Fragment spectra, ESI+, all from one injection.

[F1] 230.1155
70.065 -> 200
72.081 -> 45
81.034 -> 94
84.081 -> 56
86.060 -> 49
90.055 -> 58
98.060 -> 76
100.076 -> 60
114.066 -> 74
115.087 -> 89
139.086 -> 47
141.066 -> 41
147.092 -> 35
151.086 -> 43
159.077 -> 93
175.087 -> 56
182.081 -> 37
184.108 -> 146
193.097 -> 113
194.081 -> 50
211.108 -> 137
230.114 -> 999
By mass alone: 115.087 C5H11N2O+, 90.055 C3H8NO2+, 86.060 C4H8NO+, 84.081 C5H10N+, 72.081 C4H10N+, 70.065 C4H8N+. Often a marker: 84.081 (lysine or pipecolate immonium), 70.065 (proline immonium); isomers are possible. It comes off at 25 s.

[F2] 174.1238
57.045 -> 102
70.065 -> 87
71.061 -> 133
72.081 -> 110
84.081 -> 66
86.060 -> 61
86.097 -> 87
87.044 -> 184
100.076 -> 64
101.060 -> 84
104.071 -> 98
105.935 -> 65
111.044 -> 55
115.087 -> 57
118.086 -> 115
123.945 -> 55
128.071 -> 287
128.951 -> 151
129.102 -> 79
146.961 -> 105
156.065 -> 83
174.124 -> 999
C7H16N3O2+; most likely C7H15N3O2 as [M+H]+. No structure assigned. Estimated probability 0.85. It comes off at 25 s.
Peak formulas, by exact mass: 174.124 = C7H16N3O2+ (precursor); 129.102 = C6H13N2O+; 128.071 = C6H10NO2+; 118.086 = C5H12NO2+; 115.087 = C5H11N2O+; 104.071 = C4H10NO2+; 101.060 = C5H9O2+; 100.076 = C5H10NO+; 87.044 = C4H7O2+; 86.097 = C5H12N+; 86.060 = C4H8NO+; 84.081 = C5H10N+; 72.081 = C4H10N+; 71.061 = C3H7N2+; 70.065 = C4H8N+; 57.045 = C2H5N2+

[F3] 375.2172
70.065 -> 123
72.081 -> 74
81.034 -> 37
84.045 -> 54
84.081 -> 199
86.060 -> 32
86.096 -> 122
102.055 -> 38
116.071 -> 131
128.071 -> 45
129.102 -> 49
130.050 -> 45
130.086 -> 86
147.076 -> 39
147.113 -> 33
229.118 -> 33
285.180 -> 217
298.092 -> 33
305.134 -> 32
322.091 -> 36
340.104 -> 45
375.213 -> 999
By mass alone: 130.050 C5H8NO3+, 116.071 C5H10NO2+, 102.055 C4H8NO2+, 86.096 C5H12N+, 86.060 C4H8NO+, 84.081 C5H10N+, 84.045 C4H6NO+, 72.081 C4H10N+, 70.065 C4H8N+. Often a marker: 86.096 (leucine or isoleucine immonium), 84.081 (lysine or pipecolate immonium), 84.045 (glutamate or glutamine fragment); isomers are possible. It comes off at 26 s.

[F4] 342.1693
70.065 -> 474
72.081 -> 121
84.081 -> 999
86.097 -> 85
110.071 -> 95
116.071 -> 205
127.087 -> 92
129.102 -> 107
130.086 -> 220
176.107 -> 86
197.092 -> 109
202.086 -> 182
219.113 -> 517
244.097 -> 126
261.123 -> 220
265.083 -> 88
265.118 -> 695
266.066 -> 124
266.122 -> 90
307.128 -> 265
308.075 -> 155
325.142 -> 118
Reads as metal adduct ion. Estimated probability 0.58. It comes off at 26 s.

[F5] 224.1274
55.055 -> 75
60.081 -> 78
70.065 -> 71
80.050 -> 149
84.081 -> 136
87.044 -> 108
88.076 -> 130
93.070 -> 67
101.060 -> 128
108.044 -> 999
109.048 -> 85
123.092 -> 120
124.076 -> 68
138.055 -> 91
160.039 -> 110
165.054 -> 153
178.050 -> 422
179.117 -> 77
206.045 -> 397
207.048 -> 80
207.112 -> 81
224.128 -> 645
Ion formula probably C12H18NO3+. Estimated probability 0.77. It comes off at 26 s.
Peak formulas, by exact mass: 224.128 = C12H18NO3+ (precursor); 165.054 = C9H9O3+; 138.055 = C7H8NO2+; 124.076 = C7H10NO+; 108.044 = C6H6NO+; 101.060 = C5H9O2+; 93.070 = C7H9+; 88.076 = C4H10NO+; 87.044 = C4H7O2+; 84.081 = C5H10N+; 80.050 = C5H6N+; 70.065 = C4H8N+; 60.081 = C3H10N+; 55.055 = C4H7+

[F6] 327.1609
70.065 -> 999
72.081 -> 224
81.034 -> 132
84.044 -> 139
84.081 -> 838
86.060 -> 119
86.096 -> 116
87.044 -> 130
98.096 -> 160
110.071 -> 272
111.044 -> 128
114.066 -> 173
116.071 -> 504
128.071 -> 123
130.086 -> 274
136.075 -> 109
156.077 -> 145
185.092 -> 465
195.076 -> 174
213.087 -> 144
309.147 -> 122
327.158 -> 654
By mass alone: 116.071 C5H10NO2+, 98.096 C6H12N+, 87.044 C4H7O2+, 86.096 C5H12N+, 86.060 C4H8NO+, 84.081 C5H10N+, 84.044 C4H6NO+, 72.081 C4H10N+, 70.065 C4H8N+. Often a marker: 84.081 (lysine or pipecolate immonium), 70.065 (proline immonium); isomers are possible. It comes off at 26 s.

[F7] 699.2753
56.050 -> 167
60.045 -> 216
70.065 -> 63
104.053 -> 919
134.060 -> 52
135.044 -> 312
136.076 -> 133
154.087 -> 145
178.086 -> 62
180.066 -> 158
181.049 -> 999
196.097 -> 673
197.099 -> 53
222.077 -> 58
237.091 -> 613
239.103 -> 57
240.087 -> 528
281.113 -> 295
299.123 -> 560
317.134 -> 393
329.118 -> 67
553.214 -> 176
By mass alone: 70.065 C4H8N+, 60.045 C2H6NO+, 56.050 C3H6N+. It comes off at 27 s.

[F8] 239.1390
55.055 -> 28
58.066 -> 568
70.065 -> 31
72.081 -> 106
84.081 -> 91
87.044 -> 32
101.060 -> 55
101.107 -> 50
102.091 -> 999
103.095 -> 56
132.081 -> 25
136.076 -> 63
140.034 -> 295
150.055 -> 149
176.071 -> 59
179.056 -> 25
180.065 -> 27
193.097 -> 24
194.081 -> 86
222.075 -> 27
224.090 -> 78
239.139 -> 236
The ion is C12H19N2O3+. A better scan would help confirm this. Estimated probability 0.93. It comes off at 27 s.
Peak formulas, by exact mass: 239.139 = C12H19N2O3+ (precursor); 194.081 = C10H12NO3+; 176.071 = C10H10NO2+; 150.055 = C8H8NO2+; 140.034 = C6H6NO3+; 136.076 = C8H10NO+; 102.091 = C5H12NO+; 101.107 = C5H13N2+; 101.060 = C5H9O2+; 84.081 = C5H10N+; 72.081 = C4H10N+; 58.066 = C3H8N+

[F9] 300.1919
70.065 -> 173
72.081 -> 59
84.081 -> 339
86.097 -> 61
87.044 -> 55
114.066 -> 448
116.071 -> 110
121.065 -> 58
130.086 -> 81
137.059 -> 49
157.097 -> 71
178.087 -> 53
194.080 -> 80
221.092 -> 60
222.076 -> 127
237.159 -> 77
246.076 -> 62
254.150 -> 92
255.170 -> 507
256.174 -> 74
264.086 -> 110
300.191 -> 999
Ion formula probably C14H26N3O4+. A better scan would help confirm this. Estimated probability 0.71. It comes off at 27 s.
Peak formulas, by exact mass: 300.191 = C14H26N3O4+ (precursor); 255.170 = C13H23N2O3+; 254.150 = C12H20N3O3+; 237.159 = C13H21N2O2+; 157.097 = C7H13N2O2+; 137.059 = C8H9O2+; 130.086 = C6H12NO2+; 121.065 = C8H9O+; 114.066 = C4H8N3O+; 87.044 = C4H7O2+; 86.097 = C5H12N+; 84.081 = C5H10N+; 72.081 = C4H10N+; 70.065 = C4H8N+

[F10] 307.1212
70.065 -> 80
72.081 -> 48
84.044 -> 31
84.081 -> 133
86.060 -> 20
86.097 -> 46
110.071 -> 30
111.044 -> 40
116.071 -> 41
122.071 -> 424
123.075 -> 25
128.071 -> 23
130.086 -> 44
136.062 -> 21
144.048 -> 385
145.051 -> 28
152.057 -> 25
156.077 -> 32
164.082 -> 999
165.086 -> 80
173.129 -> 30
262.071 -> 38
C14H19N4O2S+; most likely C14H19N4O2S as [M]+. No structure assigned. Estimated probability 0.87. It comes off at 27 s.
Structure candidates for C14H19N4O2S [M]+, most likely first: CC(=O)Nc1nc(C)ncc1C[n+]1csc(CCO)c1C (in silico): 16%; CC(=O)OCCc1sc[n+](Cc2cnc(C)nc2N)c1C: 8%; CC(=O)Nc1ccc(C[n+]2csc(CCO)c2C)c(N)n1: 5%; not listed: 71%
Peak formulas, by exact mass: 164.082 = C8H10N3O+; 144.048 = C6H10NOS+; 130.086 = C6H12NO2+; 122.071 = C6H8N3+; 116.071 = C5H10NO2+; 86.097 = C5H12N+; 84.081 = C5H10N+; 72.081 = C4H10N+; 70.065 = C4H8N+

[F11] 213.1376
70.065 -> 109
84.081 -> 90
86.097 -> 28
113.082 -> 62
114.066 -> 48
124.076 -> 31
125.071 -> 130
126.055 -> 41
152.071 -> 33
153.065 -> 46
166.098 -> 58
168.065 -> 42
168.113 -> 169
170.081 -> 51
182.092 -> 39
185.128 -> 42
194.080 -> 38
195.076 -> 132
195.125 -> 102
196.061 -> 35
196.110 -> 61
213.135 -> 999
By mass alone: 86.097 C5H12N+, 84.081 C5H10N+, 70.065 C4H8N+. Often a marker: 86.097 (leucine or isoleucine immonium), 84.081 (lysine or pipecolate immonium), 70.065 (proline immonium); isomers are possible. It comes off at 27 s.

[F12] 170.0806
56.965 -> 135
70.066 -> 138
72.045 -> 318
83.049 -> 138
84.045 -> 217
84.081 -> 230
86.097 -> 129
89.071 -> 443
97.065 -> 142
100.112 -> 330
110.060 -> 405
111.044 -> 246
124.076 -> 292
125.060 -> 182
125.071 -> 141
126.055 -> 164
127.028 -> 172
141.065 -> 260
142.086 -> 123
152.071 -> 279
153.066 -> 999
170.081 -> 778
C8H12NO3+; most likely C8H11NO3 as [M+H]+. No structure assigned. Estimated probability 0.79. It comes off at 28 s.
Peak formulas, by exact mass: 170.081 = C8H12NO3+ (precursor); 152.071 = C8H10NO2+; 142.086 = C7H12NO2+; 126.055 = C6H8NO2+; 125.060 = C7H9O2+; 124.076 = C7H10NO+; 111.044 = C6H7O2+; 110.060 = C6H8NO+; 97.065 = C6H9O+; 86.097 = C5H12N+; 84.081 = C5H10N+; 84.045 = C4H6NO+; 83.049 = C5H7O+; 72.045 = C3H6NO+; 70.066 = C4H8N+

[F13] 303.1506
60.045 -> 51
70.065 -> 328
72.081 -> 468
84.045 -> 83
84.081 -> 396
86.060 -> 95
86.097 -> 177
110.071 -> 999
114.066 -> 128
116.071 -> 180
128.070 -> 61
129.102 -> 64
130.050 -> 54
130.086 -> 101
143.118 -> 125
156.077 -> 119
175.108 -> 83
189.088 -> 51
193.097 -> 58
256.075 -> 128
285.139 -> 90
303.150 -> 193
By mass alone: 130.050 C5H8NO3+, 116.071 C5H10NO2+, 86.097 C5H12N+, 86.060 C4H8NO+, 84.081 C5H10N+, 84.045 C4H6NO+, 72.081 C4H10N+, 70.065 C4H8N+, 60.045 C2H6NO+. Often a marker: 86.097 (leucine or isoleucine immonium), 84.081 (lysine or pipecolate immonium), 70.065 (proline immonium); isomers are possible. Candidate ion formulas, none certain: C12H23N4O3S+, score 0.11. It comes off at 28 s.

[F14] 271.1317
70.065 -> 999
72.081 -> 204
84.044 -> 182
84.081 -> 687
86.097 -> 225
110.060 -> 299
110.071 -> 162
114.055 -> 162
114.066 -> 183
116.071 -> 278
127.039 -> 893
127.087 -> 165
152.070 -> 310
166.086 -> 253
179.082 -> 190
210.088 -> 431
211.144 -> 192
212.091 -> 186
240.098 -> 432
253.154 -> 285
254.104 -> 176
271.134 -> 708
Mass differences fit NH3 to 254.104. By mass alone: 86.097 C5H12N+, 84.081 C5H10N+, 84.044 C4H6NO+, 72.081 C4H10N+, 70.065 C4H8N+. Often a marker: 86.097 (leucine or isoleucine immonium), 84.081 (lysine or pipecolate immonium), 84.044 (glutamate or glutamine fragment); isomers are possible. Candidate ion formulas, none certain: C9H23N2O5S+, score 0.11. It comes off at 29 s.

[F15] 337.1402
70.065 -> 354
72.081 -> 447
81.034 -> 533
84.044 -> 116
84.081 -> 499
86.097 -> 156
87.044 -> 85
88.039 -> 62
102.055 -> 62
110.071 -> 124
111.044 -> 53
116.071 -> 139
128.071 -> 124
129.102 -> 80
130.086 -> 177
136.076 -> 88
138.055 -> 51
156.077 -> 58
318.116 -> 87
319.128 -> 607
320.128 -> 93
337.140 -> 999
Ion formula probably C16H21N2O6+. Estimated probability 0.78. It comes off at 29 s.
Peak formulas, by exact mass: 337.140 = C16H21N2O6+ (precursor); 319.128 = C16H19N2O5+; 138.055 = C7H8NO2+; 136.076 = C8H10NO+; 130.086 = C6H12NO2+; 129.102 = C6H13N2O+; 128.071 = C6H10NO2+; 116.071 = C5H10NO2+; 111.044 = C6H7O2+; 102.055 = C4H8NO2+; 88.039 = C3H6NO2+; 87.044 = C4H7O2+; 86.097 = C5H12N+; 84.081 = C5H10N+; 84.044 = C4H6NO+; 81.034 = C5H5O+; 72.081 = C4H10N+; 70.065 = C4H8N+

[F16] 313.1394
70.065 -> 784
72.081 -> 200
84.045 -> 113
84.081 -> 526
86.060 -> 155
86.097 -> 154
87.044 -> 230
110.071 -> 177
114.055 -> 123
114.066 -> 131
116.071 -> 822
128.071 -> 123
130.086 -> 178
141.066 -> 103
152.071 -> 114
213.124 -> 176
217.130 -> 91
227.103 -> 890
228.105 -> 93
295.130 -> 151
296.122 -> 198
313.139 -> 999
Mass differences fit H2O to 295.130. Candidate ion formulas, none certain: C14H21N2O6+, score 0.66. The first would be C14H20N2O6 as [M+H]+. If C14H21N2O6+: fragment formulas: 295.130 C14H19N2O5+, 227.103 C10H15N2O4+, 213.124 C10H17N2O3+, 152.071 C8H10NO2+, 141.066 C6H9N2O2+, 130.086 C6H12NO2+, 128.071 C6H10NO2+, 116.071 C5H10NO2+, 114.055 C5H8NO2+, 87.044 C4H7O2+, 86.097 C5H12N+, 86.060 C4H8NO+, 84.081 C5H10N+, 84.045 C4H6NO+, 72.081 C4H10N+, 70.065 C4H8N+. It comes off at 29 s.

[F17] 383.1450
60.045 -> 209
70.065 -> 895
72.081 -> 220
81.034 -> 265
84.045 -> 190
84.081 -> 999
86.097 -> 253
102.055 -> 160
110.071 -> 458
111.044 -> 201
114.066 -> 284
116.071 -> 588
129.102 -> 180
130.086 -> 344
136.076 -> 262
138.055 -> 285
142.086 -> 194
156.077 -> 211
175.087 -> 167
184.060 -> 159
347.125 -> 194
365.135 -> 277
Mass differences fit H2O to 365.135, 2 H2O to 347.125. By mass alone: 116.071 C5H10NO2+, 102.055 C4H8NO2+, 86.097 C5H12N+, 84.081 C5H10N+, 84.045 C4H6NO+, 72.081 C4H10N+, 70.065 C4H8N+, 60.045 C2H6NO+. Often a marker: 86.097 (leucine or isoleucine immonium), 84.081 (lysine or pipecolate immonium), 84.045 (glutamate or glutamine fragment); isomers are possible. It comes off at 30 s.

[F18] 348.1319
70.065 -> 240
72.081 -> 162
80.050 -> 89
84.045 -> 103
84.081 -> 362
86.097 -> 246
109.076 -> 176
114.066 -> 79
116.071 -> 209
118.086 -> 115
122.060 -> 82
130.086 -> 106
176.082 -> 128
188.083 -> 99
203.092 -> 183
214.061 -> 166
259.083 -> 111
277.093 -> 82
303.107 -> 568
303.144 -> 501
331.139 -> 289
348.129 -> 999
C15H23KN3O4+; most likely C15H23N3O4 as [M+K]+. No structure assigned. This ion alone may not settle the call. Estimated probability 0.73. It comes off at 31 s.
Peak formulas, by exact mass: 348.129 = C15H23KN3O4+ (precursor); 277.093 = C12H18KN2O3+; 259.083 = C12H16KN2O2+; 176.082 = C9H10N3O+; 130.086 = C6H12NO2+; 122.060 = C7H8NO+; 118.086 = C5H12NO2+; 116.071 = C5H10NO2+; 114.066 = C4H8N3O+; 109.076 = C6H9N2+; 86.097 = C5H12N+; 84.081 = C5H10N+; 84.045 = C4H6NO+; 80.050 = C5H6N+; 72.081 = C4H10N+; 70.065 = C4H8N+

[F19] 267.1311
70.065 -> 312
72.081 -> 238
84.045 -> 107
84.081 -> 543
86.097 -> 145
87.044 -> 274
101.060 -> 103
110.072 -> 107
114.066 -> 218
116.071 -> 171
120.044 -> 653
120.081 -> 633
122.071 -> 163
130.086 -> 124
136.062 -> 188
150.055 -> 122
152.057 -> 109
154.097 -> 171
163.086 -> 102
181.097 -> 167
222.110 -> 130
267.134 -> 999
Ion formula probably C13H19N2O4+. A better scan would help confirm this. Estimated probability 0.63. It comes off at 31 s.
Structure candidates for C13H18N2O4 [M+H]+, most likely first: 2-(4-aminobutanoylamino)-3-(4-hydroxyphenyl)propanoic acid, NCCCC(=O)NC(Cc1ccc(O)cc1)C(=O)O: 22%; CC(CC(N)=O)NC(Cc1ccc(O)cc1)C(=O)O: 7%; not listed: 71%
Peak formulas, by exact mass: 267.134 = C13H19N2O4+ (precursor); 181.097 = C9H13N2O2+; 163.086 = C9H11N2O+; 150.055 = C8H8NO2+; 136.062 = C4H10NO4+; 130.086 = C6H12NO2+; 120.081 = C8H10N+; 120.044 = C7H6NO+; 116.071 = C5H10NO2+; 101.060 = C5H9O2+; 87.044 = C4H7O2+; 86.097 = C5H12N+; 84.081 = C5H10N+; 84.045 = C4H6NO+; 72.081 = C4H10N+; 70.065 = C4H8N+

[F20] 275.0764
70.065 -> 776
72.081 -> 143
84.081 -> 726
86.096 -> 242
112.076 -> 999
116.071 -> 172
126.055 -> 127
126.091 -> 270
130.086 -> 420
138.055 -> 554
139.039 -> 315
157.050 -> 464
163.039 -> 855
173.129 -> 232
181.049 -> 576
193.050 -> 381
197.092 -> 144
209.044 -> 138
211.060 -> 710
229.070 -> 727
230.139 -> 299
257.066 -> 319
C10H12N4NaO4+; most likely C10H12N4O4 as [M+Na]+. No structure assigned. A better scan would help confirm this. Estimated probability 0.77. It comes off at 31 s.
Structure candidates for C10H12N4O4 [M+Na]+, most likely first: Deoxyinosine, O=c1[nH]cnc2c1ncn2C1CC(O)C(CO)O1: 20%; not listed: 80%
Peak formulas, by exact mass: 257.066 = C10H10N4NaO3+; 229.070 = C9H10N4NaO2+; 211.060 = C9H8N4NaO+; 139.039 = C7H7O3+; 138.055 = C7H8NO2+; 126.091 = C7H12NO+; 126.055 = C6H8NO2+; 116.071 = C5H10NO2+; 112.076 = C6H10NO+; 84.081 = C5H10N+; 72.081 = C4H10N+; 70.065 = C4H8N+

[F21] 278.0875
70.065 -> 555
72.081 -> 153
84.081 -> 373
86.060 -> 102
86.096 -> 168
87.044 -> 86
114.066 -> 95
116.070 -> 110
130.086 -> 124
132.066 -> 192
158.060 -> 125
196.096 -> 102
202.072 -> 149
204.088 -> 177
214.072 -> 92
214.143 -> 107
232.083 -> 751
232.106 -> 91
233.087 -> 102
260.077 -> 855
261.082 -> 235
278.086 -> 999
Mass differences fit H2O to 260.077, CH2O2 to 232.083, CH2O2 + H2O to 214.072, C2H2O3 to 204.088. Candidate ion formulas, none certain: C10H16NO8+, score 0.50. The first would be C10H15NO8 as [M+H]+. If C10H16NO8+: assigned ions: 260.077 C10H14NO7+, 232.083 C9H14NO6+, 214.072 C9H12NO5+, 204.088 C8H14NO5+, 202.072 C8H12NO5+, 132.066 C5H10NO3+, 130.086 C6H12NO2+, 116.070 C5H10NO2+, 87.044 C4H7O2+, 86.096 C5H12N+, 86.060 C4H8NO+, 84.081 C5H10N+, 72.081 C4H10N+, 70.065 C4H8N+. It comes off at 31 s.

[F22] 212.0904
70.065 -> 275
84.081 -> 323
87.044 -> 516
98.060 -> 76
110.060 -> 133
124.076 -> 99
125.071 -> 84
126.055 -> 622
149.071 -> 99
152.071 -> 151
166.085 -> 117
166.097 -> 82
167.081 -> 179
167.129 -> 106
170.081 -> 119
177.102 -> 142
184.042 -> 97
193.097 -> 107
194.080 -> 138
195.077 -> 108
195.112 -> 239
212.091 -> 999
C10H14NO4+; most likely C10H13NO4 as [M+H]+. No structure assigned. Estimated probability 0.76. It comes off at 32 s.
Peak formulas, by exact mass: 212.091 = C10H14NO4+ (precursor); 170.081 = C8H12NO3+; 166.085 = C9H12NO2+; 152.071 = C8H10NO2+; 126.055 = C6H8NO2+; 124.076 = C7H10NO+; 110.060 = C6H8NO+; 98.060 = C5H8NO+; 87.044 = C4H7O2+; 84.081 = C5H10N+; 70.065 = C4H8N+

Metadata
Organism: Mus musculus
Instrument: Q Exactive
Study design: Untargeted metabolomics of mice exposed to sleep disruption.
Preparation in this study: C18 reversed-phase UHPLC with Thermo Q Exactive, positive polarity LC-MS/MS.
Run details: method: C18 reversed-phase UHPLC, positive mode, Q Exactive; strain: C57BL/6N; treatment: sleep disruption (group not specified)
Project: ONR MouseStudy
